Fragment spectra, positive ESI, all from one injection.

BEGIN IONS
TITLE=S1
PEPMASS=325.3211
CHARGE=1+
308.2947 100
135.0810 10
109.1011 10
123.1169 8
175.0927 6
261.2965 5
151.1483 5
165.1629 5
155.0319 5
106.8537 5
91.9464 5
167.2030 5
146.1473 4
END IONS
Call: Likely formula C20H40N2O ([M+H]+, ion C20H41N2O+). tR 1344 s.
Peak formulas, by exact mass: 109.1011: C8H13+; 123.1169: C9H15+; 135.0810: C9H11O+; 151.1483: C11H19+; 165.1629: C12H21+; 308.2947: C20H38NO+

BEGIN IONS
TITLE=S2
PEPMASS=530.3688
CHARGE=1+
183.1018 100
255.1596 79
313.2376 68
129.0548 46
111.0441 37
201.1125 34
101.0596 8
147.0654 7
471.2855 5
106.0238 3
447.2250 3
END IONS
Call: Candidate ion formulas, none certain: C28H52NO8+ 0.90. Assuming C28H52NO8+: main product ions: 313.2376 C18H33O4+, 255.1596 C14H23O4+, 201.1125 C10H17O4+, 183.1018 C10H15O3+, 147.0654 C6H11O4+, 129.0548 C6H9O3+, 111.0441 C6H7O2+, 101.0596 C5H9O2+. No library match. tR 1349 s.

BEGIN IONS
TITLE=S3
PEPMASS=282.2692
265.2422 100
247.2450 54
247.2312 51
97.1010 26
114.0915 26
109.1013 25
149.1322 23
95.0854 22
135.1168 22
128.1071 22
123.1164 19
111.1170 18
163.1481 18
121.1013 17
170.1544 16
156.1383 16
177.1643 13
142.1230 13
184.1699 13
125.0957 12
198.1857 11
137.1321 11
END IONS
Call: Neutral losses: NH3 to 265.2422. No confident formula. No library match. tR 1318 s.

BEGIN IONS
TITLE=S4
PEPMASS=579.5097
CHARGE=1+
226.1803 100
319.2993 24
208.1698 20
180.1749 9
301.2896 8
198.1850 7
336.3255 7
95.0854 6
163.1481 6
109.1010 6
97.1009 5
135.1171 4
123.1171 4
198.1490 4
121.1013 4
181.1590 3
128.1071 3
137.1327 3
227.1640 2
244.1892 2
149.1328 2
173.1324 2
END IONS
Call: Candidate ion formulas, none certain: C35H67N2O4+ 0.75. Assuming C35H67N2O4+: fragment formulas: 336.3255 C22H42NO+, 319.2993 C22H39O+, 301.2896 C22H37+, 226.1803 C13H24NO2+, 208.1698 C13H22NO+, 198.1850 C12H24NO+, 180.1749 C12H22N+, 163.1481 C12H19+, 109.1010 C8H13+, 97.1009 C7H13+, 95.0854 C7H11+. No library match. tR 1362 s.

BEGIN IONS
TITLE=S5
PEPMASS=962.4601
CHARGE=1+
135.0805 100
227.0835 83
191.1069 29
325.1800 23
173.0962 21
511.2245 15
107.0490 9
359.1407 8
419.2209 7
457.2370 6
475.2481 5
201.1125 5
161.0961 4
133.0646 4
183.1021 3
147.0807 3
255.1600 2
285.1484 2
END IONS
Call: Low-mass fragments fit 135.0805 C9H11O+, 107.0490 C7H7O+. No confident formula. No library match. tR 1287 s.

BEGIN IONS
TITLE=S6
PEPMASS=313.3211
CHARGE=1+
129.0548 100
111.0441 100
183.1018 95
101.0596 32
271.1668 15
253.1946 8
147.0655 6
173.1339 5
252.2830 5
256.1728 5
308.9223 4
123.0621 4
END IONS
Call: Low-mass fragments fit 111.0441 C6H7O2+, 101.0596 C5H9O2+. No confident formula. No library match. tR 1350 s.

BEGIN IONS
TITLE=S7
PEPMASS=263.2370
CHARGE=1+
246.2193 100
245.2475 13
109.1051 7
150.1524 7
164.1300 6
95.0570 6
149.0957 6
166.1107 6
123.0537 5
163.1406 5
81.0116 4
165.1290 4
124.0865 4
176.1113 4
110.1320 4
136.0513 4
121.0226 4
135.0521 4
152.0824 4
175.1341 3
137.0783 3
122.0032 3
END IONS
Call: Ion formula C18H31O+; adduct and structure open. This scan alone may not settle the call. Some main peaks are unassigned, so the spectrum may be mixed. tR 1345 s.

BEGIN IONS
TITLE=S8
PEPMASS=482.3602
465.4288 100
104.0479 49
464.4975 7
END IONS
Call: Ion formula C24H53NO6P+; adduct and structure open. This scan alone may not settle the call. tR 1276 s.

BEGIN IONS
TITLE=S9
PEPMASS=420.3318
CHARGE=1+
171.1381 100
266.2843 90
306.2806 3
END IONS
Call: Ion formula probably C22H46NO6+. tR 1325 s.
Peak formulas, by exact mass: 171.1381: C10H19O2+; 266.2843: C18H36N+
Candidates for C22H42O6 [M+NH4]+, with the chance of each: Triethylene glycol bis(2-ethylhexanoate), CCCCC(CC)C(=O)OCCOCCOCCOC(=O)C(CC)CCCC, p=17%; none of these, p=83%

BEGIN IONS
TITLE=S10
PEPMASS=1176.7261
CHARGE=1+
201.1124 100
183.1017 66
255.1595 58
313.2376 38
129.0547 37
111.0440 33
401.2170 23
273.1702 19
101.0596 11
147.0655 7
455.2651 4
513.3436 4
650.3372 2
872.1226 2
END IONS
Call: Low-mass fragments fit 147.0655 C6H11O4+, 129.0547 C6H9O3+, 111.0440 C6H7O2+, 101.0596 C5H9O2+. No confident formula. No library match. tR 1321 s.

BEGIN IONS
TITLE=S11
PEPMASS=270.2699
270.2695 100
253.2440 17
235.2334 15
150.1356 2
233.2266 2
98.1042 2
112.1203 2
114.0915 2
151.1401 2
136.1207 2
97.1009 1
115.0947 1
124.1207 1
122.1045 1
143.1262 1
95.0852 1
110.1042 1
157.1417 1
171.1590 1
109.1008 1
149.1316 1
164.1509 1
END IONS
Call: Neutral losses: NH3 to 253.2440, H2O + NH3 to 235.2334. No confident formula. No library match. tR 1346 s.

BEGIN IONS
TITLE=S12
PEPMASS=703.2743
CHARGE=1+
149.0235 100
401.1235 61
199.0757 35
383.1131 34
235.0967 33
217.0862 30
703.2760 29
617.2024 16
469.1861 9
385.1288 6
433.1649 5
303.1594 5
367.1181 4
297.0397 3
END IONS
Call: Candidate ion formulas, none certain: C39H43O12+ 0.64. Top candidate: [M+H]+ of C39H42O12. Assuming C39H43O12+: assigned ions: 617.2024 C34H33O11+, 469.1861 C26H29O8+, 433.1649 C26H25O6+, 401.1235 C21H21O8+, 385.1288 C21H21O7+, 383.1131 C21H19O7+, 303.1594 C18H23O4+, 235.0967 C13H15O4+, 217.0862 C13H13O3+, 199.0757 C13H11O2+, 149.0235 C8H5O3+. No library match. tR 1282 s.

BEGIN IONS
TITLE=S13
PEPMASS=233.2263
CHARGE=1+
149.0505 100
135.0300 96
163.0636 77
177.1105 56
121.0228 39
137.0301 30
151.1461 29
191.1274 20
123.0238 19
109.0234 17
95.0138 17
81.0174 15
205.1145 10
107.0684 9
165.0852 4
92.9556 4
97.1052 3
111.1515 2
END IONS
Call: Ion formula C17H29+; adduct and structure open. This scan alone may not settle the call. Some main peaks are unassigned, so the spectrum may be mixed. tR 1342 s.

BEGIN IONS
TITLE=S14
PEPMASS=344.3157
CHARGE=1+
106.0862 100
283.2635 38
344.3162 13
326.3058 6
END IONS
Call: [M+H]+ of C20H41NO3; a weak lead is N,N-bis(2-hydroxyethyl)hexadecanamide, CCCCCCCCCCCCCCCC(=O)N(CCO)CCO or something close to it. Likely class: Fatty Acyls. tR 1323 s.
Peak formulas, by exact mass: 106.0862: C4H12NO2+; 283.2635: C18H35O2+; 326.3058: C20H40NO2+; 344.3162: C20H42NO3+ (precursor)
Candidates for C20H41NO3 [M+H]+, with the chance of each: N,N-bis(2-hydroxyethyl)hexadecanamide, CCCCCCCCCCCCCCCC(=O)N(CCO)CCO, p=57%; none of these, p=43%

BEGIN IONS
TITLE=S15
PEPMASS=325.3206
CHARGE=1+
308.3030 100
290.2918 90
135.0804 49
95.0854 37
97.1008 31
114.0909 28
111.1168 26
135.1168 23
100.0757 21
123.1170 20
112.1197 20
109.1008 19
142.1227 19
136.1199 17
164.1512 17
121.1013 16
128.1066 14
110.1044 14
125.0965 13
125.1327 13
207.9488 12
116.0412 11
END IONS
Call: Low-mass fragments fit 142.1227 C8H16NO+, 125.1327 C9H17+, 125.0965 C8H13O+, 123.1170 C9H15+, 121.1013 C9H13+, 111.1168 C8H15+, 109.1008 C8H13+, 100.0757 C5H10NO+, 97.1008 C7H13+, 95.0854 C7H11+. No confident formula. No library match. tR 1279 s.

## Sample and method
Species: Homo sapiens
Mass spectrometer: LTQ Orbitrap Velos
Method: lipidomics, positive mode
Time: 12 hours
Treatment: icMERS-CoV infection
Material: Calu-3 2B4 cells
Project: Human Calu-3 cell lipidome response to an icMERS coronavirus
